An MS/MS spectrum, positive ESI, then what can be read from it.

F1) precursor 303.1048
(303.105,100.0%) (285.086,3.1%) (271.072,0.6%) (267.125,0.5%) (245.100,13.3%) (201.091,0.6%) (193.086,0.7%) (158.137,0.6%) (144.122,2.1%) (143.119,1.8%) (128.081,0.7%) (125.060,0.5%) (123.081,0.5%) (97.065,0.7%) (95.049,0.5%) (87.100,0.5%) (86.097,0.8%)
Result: Tentative composition C11H20NaO8+. This scan alone may not settle the call. Eluted at 3.4 min.

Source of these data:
Organism or sample type: Pseudo-nitzschia galaxiae
Mass spectrometer: Q-Exactive
Sample: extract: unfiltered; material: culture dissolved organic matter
Title: Pseudonitzschia Metabolomes
